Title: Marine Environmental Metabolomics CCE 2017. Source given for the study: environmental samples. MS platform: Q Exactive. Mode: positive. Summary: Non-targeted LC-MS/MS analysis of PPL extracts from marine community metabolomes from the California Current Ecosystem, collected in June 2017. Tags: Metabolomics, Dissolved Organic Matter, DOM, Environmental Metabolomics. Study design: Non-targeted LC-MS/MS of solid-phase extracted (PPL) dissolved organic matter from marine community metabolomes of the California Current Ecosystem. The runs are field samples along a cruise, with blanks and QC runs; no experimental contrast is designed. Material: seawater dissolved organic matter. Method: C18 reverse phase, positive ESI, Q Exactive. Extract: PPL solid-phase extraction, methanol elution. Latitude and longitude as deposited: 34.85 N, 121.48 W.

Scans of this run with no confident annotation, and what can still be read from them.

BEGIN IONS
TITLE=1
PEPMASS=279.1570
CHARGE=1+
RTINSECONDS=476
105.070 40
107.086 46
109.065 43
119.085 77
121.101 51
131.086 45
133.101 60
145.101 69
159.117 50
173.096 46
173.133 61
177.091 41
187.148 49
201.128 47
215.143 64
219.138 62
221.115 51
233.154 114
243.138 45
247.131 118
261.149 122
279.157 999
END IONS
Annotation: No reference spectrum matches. Formula: undetermined. Fragments with one fitting formula: 121.101 C9H13+, 119.085 C9H11+, 109.065 C7H9O+, 107.086 C8H11+.

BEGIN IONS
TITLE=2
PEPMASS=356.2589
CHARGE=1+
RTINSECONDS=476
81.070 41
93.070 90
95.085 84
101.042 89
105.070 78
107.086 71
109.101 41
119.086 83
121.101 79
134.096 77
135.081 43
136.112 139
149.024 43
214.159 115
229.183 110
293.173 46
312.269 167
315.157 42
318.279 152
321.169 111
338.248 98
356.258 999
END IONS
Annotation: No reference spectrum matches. Formula: undetermined. Fragments with one fitting formula: 136.112 C9H14N+, 135.081 C9H11O+, 134.096 C9H12N+, 121.101 C9H13+, 119.086 C9H11+, 109.101 C8H13+, 107.086 C8H11+, 105.070 C8H9+, 95.085 C7H11+, 93.070 C7H9+, 81.070 C6H9+.

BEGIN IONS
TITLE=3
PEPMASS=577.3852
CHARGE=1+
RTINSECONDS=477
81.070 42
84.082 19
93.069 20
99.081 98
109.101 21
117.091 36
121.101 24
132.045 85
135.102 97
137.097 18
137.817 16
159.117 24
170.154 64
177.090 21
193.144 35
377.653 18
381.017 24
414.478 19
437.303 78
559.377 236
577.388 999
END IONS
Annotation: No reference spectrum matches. Formula: undetermined. Fragments with one fitting formula: 170.154 C10H20NO+, 159.117 C12H15+, 135.102 C6H15O3+, 121.101 C9H13+, 117.091 C6H13O2+, 109.101 C8H13+, 99.081 C6H11O+, 93.069 C7H9+, 81.070 C6H9+.

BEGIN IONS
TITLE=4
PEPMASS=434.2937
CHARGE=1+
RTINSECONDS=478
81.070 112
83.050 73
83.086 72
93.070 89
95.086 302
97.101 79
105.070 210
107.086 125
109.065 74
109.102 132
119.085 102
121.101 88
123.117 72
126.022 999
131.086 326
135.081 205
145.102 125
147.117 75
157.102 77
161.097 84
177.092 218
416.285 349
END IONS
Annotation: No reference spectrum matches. Formula: undetermined. Fragments with one fitting formula: 147.117 C11H15+, 135.081 C9H11O+, 131.086 C10H11+, 123.117 C9H15+, 121.101 C9H13+, 119.085 C9H11+, 109.102 C8H13+, 109.065 C7H9O+, 107.086 C8H11+, 105.070 C8H9+, 97.101 C7H13+, 95.086 C7H11+, 93.070 C7H9+, 83.086 C6H11+, 83.050 C5H7O+, 81.070 C6H9+.

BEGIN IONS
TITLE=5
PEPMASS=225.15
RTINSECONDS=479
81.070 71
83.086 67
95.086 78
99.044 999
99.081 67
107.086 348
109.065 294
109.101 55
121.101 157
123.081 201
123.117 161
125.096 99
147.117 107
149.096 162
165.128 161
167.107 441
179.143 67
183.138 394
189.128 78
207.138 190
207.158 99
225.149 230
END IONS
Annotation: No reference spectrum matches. Formula: undetermined. Fragments with one fitting formula: 165.128 C11H17O+, 149.096 C10H13O+, 147.117 C11H15+, 125.096 C8H13O+, 123.117 C9H15+, 123.081 C8H11O+, 121.101 C9H13+, 109.101 C8H13+, 109.065 C7H9O+, 107.086 C8H11+, 99.081 C6H11O+, 99.044 C5H7O2+, 95.086 C7H11+, 83.086 C6H11+, 81.070 C6H9+.

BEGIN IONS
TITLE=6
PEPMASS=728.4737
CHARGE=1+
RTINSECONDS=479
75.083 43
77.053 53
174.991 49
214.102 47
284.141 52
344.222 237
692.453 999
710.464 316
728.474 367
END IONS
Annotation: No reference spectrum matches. Formula: undetermined.

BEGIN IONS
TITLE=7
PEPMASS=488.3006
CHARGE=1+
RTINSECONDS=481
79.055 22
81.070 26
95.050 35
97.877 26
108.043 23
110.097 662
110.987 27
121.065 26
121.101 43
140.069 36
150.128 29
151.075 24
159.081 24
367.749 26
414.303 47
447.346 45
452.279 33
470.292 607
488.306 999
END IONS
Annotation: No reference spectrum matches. Formula: undetermined. Fragments with one fitting formula: 121.101 C9H13+, 110.097 C7H12N+, 95.050 C6H7O+.

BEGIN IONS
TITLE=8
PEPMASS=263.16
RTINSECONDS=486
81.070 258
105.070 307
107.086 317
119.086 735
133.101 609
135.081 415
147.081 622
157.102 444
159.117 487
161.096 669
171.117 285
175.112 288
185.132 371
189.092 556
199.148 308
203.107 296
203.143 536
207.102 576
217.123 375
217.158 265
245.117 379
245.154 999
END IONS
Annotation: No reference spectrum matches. Formula: undetermined. Fragments with one fitting formula: 171.117 C13H15+, 159.117 C12H15+, 107.086 C8H11+, 81.070 C6H9+.

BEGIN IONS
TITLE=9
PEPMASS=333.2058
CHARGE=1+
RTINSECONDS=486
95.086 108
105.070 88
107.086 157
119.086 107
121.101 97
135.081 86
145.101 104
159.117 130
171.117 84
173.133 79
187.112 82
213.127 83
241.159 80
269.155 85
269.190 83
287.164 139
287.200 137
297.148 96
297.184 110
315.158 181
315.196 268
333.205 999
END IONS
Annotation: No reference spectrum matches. Formula: undetermined. Fragments with one fitting formula: 173.133 C13H17+, 171.117 C13H15+, 159.117 C12H15+, 135.081 C9H11O+, 121.101 C9H13+, 119.086 C9H11+, 107.086 C8H11+, 105.070 C8H9+, 95.086 C7H11+.

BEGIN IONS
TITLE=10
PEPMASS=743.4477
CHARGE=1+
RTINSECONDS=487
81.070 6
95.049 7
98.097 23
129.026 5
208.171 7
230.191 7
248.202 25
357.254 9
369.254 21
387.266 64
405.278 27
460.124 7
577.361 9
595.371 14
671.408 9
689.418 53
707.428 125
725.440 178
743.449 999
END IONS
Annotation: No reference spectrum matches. Formula: undetermined. Fragments with one fitting formula: 98.097 C6H12N+.

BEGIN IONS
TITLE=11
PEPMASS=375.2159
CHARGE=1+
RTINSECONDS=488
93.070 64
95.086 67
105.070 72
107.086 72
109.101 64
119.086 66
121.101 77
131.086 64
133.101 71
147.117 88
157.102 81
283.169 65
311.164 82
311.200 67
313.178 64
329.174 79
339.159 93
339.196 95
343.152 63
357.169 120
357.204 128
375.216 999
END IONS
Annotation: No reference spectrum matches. Formula: undetermined. Fragments with one fitting formula: 147.117 C11H15+, 131.086 C10H11+, 121.101 C9H13+, 119.086 C9H11+, 109.101 C8H13+, 107.086 C8H11+, 105.070 C8H9+, 95.086 C7H11+, 93.070 C7H9+.

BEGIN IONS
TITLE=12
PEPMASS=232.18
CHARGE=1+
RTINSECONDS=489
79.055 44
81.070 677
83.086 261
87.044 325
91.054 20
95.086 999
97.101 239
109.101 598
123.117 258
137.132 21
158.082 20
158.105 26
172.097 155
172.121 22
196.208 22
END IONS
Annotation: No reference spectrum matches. Formula: undetermined. Fragments with one fitting formula: 123.117 C9H15+, 109.101 C8H13+, 97.101 C7H13+, 95.086 C7H11+, 83.086 C6H11+, 81.070 C6H9+.

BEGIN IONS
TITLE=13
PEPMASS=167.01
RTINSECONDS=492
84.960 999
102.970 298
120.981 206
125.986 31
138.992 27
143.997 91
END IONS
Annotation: Likely calcium adduct ion: CaC3H8N2O2Na+. Estimated probability 0.86.

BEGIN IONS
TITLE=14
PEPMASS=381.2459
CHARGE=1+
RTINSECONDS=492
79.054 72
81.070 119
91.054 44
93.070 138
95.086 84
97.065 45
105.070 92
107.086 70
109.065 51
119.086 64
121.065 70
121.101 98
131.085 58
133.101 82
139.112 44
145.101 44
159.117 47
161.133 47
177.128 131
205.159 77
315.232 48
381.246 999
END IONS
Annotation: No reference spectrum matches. Formula: undetermined. Fragments with one fitting formula: 161.133 C12H17+, 159.117 C12H15+, 139.112 C9H15O+, 131.085 C10H11+, 121.101 C9H13+, 121.065 C8H9O+, 119.086 C9H11+, 109.065 C7H9O+, 107.086 C8H11+, 105.070 C8H9+, 97.065 C6H9O+, 95.086 C7H11+, 93.070 C7H9+, 91.054 C7H7+, 81.070 C6H9+, 79.054 C6H7+.

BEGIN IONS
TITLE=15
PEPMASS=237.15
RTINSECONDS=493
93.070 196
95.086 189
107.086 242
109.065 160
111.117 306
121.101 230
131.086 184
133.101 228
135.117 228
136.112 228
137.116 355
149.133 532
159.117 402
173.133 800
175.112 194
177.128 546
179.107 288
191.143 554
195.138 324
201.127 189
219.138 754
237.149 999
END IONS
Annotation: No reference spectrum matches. Formula: undetermined. Fragments with one fitting formula: 173.133 C13H17+, 159.117 C12H15+, 149.133 C11H17+, 135.117 C10H15+, 131.086 C10H11+, 121.101 C9H13+, 111.117 C8H15+, 109.065 C7H9O+, 107.086 C8H11+, 95.086 C7H11+, 93.070 C7H9+.

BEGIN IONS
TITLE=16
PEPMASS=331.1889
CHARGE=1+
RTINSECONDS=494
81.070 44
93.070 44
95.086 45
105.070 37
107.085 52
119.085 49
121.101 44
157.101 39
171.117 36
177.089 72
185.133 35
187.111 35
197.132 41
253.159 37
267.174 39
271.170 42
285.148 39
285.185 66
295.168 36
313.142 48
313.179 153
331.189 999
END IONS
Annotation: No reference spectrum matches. Formula: undetermined. Fragments with one fitting formula: 171.117 C13H15+, 121.101 C9H13+, 119.085 C9H11+, 107.085 C8H11+, 105.070 C8H9+, 95.086 C7H11+, 93.070 C7H9+, 81.070 C6H9+.

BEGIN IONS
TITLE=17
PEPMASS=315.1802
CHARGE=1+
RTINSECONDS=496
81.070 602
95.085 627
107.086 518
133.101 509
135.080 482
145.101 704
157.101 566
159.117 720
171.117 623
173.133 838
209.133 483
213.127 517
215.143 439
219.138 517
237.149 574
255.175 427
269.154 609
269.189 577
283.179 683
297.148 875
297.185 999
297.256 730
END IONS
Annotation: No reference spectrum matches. Formula: undetermined. Fragments with one fitting formula: 135.080 C9H11O+, 107.086 C8H11+, 95.085 C7H11+, 81.070 C6H9+.

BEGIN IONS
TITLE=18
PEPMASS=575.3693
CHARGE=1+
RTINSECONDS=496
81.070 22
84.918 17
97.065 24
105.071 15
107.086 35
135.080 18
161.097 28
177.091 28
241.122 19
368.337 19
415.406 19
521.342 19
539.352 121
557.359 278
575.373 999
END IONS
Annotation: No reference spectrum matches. Formula: undetermined. Fragments with one fitting formula: 135.080 C9H11O+, 107.086 C8H11+, 105.071 C8H9+, 97.065 C6H9O+, 81.070 C6H9+.

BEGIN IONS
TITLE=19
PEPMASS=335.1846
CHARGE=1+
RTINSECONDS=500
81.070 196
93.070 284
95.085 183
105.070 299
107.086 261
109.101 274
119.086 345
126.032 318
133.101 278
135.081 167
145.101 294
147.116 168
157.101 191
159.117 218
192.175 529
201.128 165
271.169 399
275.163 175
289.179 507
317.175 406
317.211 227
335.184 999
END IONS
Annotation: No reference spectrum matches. Formula: undetermined. Fragments with one fitting formula: 159.117 C12H15+, 147.116 C11H15+, 135.081 C9H11O+, 119.086 C9H11+, 109.101 C8H13+, 107.086 C8H11+, 105.070 C8H9+, 95.085 C7H11+, 93.070 C7H9+, 81.070 C6H9+.

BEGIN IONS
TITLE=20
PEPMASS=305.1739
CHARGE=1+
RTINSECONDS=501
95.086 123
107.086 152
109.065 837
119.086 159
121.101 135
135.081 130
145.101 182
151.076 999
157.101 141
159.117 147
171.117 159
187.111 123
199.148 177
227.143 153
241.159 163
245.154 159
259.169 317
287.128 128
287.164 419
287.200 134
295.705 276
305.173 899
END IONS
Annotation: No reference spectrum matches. Formula: undetermined. Fragments with one fitting formula: 171.117 C13H15+, 159.117 C12H15+, 135.081 C9H11O+, 121.101 C9H13+, 119.086 C9H11+, 109.065 C7H9O+, 107.086 C8H11+, 95.086 C7H11+.

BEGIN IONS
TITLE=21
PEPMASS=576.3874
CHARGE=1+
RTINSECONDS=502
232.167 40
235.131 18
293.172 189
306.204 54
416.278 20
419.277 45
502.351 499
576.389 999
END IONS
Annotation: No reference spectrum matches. Formula: undetermined.

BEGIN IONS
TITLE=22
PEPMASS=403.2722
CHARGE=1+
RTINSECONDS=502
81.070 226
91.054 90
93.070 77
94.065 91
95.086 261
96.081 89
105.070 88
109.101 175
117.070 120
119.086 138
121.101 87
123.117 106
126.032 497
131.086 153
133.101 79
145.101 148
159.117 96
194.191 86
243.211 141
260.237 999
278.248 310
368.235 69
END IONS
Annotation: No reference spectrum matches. Formula: undetermined. Fragments with one fitting formula: 159.117 C12H15+, 131.086 C10H11+, 123.117 C9H15+, 121.101 C9H13+, 119.086 C9H11+, 117.070 C9H9+, 109.101 C8H13+, 105.070 C8H9+, 96.081 C6H10N+, 95.086 C7H11+, 94.065 C6H8N+, 93.070 C7H9+, 91.054 C7H7+, 81.070 C6H9+.
